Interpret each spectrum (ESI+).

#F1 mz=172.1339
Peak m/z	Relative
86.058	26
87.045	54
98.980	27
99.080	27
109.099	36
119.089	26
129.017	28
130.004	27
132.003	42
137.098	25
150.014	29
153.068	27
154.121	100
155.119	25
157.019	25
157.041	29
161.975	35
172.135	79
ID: Main product ions: 99.080 C6H11O+, 87.045 C4H7O2+. Composition C9H18NO2+; not identified further. Possibly formed in the source. Some main peaks are unassigned, so the spectrum may be mixed. tR 167 s.

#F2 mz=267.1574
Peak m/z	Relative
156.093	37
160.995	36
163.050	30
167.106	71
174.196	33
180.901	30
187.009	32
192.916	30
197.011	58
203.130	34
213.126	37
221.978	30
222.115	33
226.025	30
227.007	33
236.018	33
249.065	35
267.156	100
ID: Neutral losses: 3 H2O to 213.126. By mass alone: 174.196 C9H24N3+. Formula: undetermined. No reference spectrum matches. tR 72 s.

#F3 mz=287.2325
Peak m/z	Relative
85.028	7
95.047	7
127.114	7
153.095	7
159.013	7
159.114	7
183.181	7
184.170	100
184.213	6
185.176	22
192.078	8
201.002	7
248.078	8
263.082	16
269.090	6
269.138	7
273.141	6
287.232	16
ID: Composition C15H31N2O3+; not identified further. A better scan would help confirm this. (p = 0.93). tR 202 s.
Structure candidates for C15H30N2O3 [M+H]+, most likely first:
  carboxymethyl-dimethyl-[3-(octanoylamino)propyl]azanium, CCCCCCCC(=O)NCCC[N+](C)(C)CC(=O)[O-] 0.32
  other 0.68

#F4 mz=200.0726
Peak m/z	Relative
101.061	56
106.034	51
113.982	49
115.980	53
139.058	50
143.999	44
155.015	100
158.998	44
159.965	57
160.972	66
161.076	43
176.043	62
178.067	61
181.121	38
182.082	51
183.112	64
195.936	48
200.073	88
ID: Neutral losses: C2H7N to 155.015. Formula: undetermined. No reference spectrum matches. tR 166 s.

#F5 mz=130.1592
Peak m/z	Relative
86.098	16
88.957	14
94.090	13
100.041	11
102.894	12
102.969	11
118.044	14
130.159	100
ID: Tentative composition C8H20N+. tR 138 s.

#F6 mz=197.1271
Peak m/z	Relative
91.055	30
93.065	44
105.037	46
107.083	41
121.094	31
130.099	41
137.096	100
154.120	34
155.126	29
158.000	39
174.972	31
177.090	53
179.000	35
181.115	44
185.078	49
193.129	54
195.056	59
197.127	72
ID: Neutral losses: HNCO to 154.120. Tentative composition C10H17N2O2+. A better scan would help confirm this. Some main peaks are unassigned, so the spectrum may be mixed. tR 168 s.

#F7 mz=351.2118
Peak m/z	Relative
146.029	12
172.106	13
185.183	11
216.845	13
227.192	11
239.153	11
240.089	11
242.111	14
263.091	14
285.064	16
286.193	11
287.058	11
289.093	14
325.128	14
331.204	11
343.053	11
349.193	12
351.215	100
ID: Tentative composition C18H32NaO5+. This ion alone may not settle the call. Some main peaks are unassigned, so the spectrum may be mixed. tR 233 s.

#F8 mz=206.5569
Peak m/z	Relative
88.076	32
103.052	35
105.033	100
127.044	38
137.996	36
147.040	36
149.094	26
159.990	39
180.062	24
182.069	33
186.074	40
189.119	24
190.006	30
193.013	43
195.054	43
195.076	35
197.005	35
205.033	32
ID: Formula: undetermined. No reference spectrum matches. tR 131 s.

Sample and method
Sample origin: Homo sapiens
Instrument: maXis (Bruker Daltonics maXis series)
Preparation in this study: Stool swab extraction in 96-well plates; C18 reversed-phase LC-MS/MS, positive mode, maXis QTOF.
Sample: material: human stool
Title: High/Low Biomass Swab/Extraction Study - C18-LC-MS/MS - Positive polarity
